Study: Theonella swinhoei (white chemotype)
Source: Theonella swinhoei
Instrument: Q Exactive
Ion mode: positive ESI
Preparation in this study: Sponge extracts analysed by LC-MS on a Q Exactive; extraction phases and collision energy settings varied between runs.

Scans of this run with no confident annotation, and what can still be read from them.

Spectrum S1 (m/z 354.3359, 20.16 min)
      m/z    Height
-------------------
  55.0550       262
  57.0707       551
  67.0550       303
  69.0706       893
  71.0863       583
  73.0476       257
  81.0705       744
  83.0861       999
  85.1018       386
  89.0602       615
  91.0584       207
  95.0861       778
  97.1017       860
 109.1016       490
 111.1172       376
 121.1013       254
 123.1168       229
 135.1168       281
By mass alone: 135.1168 C10H15+, 123.1168 C9H15+, 121.1013 C9H13+, 111.1172 C8H15+, 109.1016 C8H13+, 97.1017 C7H13+, 95.0861 C7H11+, 89.0602 C4H9O2+, 85.1018 C6H13+, 83.0861 C6H11+, 81.0705 C6H9+, 71.0863 C5H11+, 69.0706 C5H9+, 67.0550 C5H7+, 57.0707 C4H9+, 55.0550 C4H7+.

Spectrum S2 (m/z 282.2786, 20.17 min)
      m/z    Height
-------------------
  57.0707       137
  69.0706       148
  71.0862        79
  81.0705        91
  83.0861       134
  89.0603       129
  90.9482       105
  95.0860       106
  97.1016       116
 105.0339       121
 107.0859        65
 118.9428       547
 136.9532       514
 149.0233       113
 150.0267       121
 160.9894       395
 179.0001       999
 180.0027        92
By mass alone: 97.1016 C7H13+, 95.0860 C7H11+, 83.0861 C6H11+, 81.0705 C6H9+, 71.0862 C5H11+, 69.0706 C5H9+, 57.0707 C4H9+.

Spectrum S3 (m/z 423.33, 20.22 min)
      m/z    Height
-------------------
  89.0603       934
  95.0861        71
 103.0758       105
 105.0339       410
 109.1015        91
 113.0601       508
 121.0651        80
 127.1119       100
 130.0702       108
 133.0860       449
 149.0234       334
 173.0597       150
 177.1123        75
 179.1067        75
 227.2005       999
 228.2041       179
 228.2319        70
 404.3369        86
By mass alone: 121.0651 C8H9O+, 113.0601 C6H9O2+, 109.1015 C8H13+, 103.0758 C5H11O2+, 95.0861 C7H11+, 89.0603 C4H9O2+.

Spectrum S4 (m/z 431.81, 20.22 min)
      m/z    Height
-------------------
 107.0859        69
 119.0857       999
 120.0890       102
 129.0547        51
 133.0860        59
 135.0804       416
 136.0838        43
By mass alone: 119.0857 C9H11+, 107.0859 C8H11+.

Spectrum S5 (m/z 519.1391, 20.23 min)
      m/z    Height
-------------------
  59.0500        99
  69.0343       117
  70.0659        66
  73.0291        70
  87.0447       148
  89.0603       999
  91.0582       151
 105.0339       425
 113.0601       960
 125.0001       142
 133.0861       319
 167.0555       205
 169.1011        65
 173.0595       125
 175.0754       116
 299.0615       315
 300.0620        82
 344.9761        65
Likely metal adduct ion. Estimated probability 0.79.

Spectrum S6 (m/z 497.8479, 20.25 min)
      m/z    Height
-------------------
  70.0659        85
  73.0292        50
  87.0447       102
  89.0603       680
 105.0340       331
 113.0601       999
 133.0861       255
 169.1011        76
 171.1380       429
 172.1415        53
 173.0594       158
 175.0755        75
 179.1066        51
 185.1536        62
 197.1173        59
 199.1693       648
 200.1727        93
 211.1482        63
By mass alone: 113.0601 C6H9O2+, 89.0603 C4H9O2+, 87.0447 C4H7O2+, 73.0292 C3H5O2+, 70.0659 C4H8N+.

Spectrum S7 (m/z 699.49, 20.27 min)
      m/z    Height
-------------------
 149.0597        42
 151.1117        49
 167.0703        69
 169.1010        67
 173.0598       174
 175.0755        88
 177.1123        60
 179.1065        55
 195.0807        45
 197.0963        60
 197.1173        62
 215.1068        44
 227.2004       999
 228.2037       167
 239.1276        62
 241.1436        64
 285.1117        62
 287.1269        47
Not annotated.

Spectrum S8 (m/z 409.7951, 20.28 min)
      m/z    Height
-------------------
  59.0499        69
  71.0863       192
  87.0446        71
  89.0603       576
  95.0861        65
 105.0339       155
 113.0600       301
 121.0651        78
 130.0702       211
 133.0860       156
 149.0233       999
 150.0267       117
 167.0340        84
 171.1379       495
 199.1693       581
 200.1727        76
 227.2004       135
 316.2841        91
By mass alone: 121.0651 C8H9O+, 113.0600 C6H9O2+, 95.0861 C7H11+, 89.0603 C4H9O2+, 87.0446 C4H7O2+, 71.0863 C5H11+, 59.0499 C3H7O+.

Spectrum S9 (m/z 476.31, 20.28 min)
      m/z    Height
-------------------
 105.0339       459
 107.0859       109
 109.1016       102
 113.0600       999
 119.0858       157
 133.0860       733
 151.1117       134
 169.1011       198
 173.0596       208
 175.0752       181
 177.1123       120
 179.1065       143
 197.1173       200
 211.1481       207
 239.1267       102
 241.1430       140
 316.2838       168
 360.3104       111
By mass alone: 119.0858 C9H11+, 113.0600 C6H9O2+, 109.1016 C8H13+, 107.0859 C8H11+.

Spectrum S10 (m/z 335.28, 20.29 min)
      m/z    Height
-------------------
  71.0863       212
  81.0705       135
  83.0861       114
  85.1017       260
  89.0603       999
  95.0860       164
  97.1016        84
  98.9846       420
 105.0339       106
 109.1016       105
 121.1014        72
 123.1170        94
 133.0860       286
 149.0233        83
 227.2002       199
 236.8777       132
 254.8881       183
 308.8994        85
By mass alone: 123.1170 C9H15+, 121.1014 C9H13+, 109.1016 C8H13+, 97.1016 C7H13+, 95.0860 C7H11+, 89.0603 C4H9O2+, 85.1017 C6H13+, 83.0861 C6H11+, 81.0705 C6H9+, 71.0863 C5H11+.

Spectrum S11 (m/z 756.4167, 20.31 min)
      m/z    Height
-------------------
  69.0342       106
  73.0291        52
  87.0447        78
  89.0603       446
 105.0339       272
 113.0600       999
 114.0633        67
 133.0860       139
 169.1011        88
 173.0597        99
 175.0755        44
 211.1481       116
By mass alone: 113.0600 C6H9O2+, 89.0603 C4H9O2+, 87.0447 C4H7O2+, 73.0291 C3H5O2+, 69.0342 C4H5O+.

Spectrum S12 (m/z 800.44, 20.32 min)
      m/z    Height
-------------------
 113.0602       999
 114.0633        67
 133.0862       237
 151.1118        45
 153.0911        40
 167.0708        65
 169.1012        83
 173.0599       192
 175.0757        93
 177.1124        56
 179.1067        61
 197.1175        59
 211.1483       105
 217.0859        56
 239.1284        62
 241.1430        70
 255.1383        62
By mass alone: 169.1012 C13H13+, 113.0602 C6H9O2+.

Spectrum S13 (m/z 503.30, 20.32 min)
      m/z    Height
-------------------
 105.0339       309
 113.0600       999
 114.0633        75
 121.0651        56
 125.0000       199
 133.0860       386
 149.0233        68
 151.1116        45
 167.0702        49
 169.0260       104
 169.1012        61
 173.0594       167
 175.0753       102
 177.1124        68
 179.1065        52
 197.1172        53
By mass alone: 169.1012 C13H13+, 121.0651 C8H9O+, 113.0600 C6H9O2+.

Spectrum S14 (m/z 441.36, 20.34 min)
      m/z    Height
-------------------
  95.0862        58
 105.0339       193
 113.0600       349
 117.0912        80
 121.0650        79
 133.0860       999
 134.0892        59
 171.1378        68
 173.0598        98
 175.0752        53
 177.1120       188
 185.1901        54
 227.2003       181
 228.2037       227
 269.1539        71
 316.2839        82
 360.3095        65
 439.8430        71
By mass alone: 117.0912 C6H13O2+, 113.0600 C6H9O2+, 95.0862 C7H11+.

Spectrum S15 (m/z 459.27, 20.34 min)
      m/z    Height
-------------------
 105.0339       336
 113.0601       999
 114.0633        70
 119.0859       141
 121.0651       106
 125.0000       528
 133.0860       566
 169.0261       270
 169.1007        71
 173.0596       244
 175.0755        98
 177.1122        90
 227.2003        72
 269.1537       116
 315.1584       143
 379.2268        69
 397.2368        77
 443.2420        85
By mass alone: 121.0651 C8H9O+, 119.0859 C9H11+, 113.0601 C6H9O2+.

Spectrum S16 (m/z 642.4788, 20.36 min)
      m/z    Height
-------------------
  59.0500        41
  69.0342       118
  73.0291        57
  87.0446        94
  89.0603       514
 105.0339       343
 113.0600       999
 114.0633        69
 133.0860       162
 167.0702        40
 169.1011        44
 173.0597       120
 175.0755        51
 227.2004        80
By mass alone: 113.0600 C6H9O2+, 89.0603 C4H9O2+, 87.0446 C4H7O2+, 73.0291 C3H5O2+, 69.0342 C4H5O+.

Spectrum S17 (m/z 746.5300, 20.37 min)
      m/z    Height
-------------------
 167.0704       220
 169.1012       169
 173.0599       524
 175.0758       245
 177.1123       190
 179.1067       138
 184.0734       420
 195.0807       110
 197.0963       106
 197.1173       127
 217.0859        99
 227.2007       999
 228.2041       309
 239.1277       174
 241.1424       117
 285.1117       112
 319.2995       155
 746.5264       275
No confident match or formula.

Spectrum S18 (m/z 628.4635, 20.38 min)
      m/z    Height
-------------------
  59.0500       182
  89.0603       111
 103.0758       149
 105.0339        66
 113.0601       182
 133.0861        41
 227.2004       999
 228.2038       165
By mass alone: 113.0601 C6H9O2+, 103.0758 C5H11O2+, 89.0603 C4H9O2+, 59.0500 C3H7O+.

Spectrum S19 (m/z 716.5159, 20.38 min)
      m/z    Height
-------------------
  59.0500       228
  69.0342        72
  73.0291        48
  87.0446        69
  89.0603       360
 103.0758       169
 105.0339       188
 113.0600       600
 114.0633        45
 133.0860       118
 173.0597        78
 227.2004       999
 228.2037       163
By mass alone: 113.0600 C6H9O2+, 103.0758 C5H11O2+, 89.0603 C4H9O2+, 87.0446 C4H7O2+, 69.0342 C4H5O+, 59.0500 C3H7O+.

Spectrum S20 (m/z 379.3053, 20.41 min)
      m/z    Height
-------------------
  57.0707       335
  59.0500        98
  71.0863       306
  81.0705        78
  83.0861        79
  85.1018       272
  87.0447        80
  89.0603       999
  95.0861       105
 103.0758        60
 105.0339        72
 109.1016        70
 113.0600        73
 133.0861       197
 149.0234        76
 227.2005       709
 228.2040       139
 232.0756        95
By mass alone: 113.0600 C6H9O2+, 109.1016 C8H13+, 103.0758 C5H11O2+, 95.0861 C7H11+, 89.0603 C4H9O2+, 87.0447 C4H7O2+, 85.1018 C6H13+, 83.0861 C6H11+, 81.0705 C6H9+, 71.0863 C5H11+, 59.0500 C3H7O+, 57.0707 C4H9+.

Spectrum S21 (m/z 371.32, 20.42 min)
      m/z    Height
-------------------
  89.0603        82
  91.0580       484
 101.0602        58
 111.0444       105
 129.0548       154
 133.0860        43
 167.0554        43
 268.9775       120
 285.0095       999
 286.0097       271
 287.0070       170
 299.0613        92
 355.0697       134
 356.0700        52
Likely siloxane background ion. Estimated probability 0.95.

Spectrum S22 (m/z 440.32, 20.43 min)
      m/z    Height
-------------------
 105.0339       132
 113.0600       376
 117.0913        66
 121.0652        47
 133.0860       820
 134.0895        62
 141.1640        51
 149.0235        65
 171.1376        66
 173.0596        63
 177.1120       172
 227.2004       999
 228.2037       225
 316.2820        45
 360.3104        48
By mass alone: 141.1640 C10H21+, 117.0913 C6H13O2+, 113.0600 C6H9O2+.

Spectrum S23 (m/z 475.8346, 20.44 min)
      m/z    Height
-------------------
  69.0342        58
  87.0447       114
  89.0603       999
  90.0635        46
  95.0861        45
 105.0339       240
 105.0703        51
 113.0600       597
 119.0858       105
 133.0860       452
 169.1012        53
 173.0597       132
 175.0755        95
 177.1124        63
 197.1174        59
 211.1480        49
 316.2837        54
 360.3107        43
By mass alone: 119.0858 C9H11+, 113.0600 C6H9O2+, 105.0703 C8H9+, 89.0603 C4H9O2+, 87.0447 C4H7O2+, 69.0342 C4H5O+.

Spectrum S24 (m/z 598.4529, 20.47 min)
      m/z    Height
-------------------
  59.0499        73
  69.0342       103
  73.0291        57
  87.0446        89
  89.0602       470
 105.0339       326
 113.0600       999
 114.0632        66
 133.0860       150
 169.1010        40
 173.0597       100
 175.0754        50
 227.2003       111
By mass alone: 113.0600 C6H9O2+, 89.0602 C4H9O2+, 87.0446 C4H7O2+, 73.0291 C3H5O2+, 69.0342 C4H5O+, 59.0499 C3H7O+.

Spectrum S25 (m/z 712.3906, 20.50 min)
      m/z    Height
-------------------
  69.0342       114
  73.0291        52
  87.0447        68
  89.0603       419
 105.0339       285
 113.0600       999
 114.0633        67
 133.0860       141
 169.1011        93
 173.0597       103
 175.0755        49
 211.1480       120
By mass alone: 113.0600 C6H9O2+, 89.0603 C4H9O2+, 87.0447 C4H7O2+, 73.0291 C3H5O2+, 69.0342 C4H5O+.
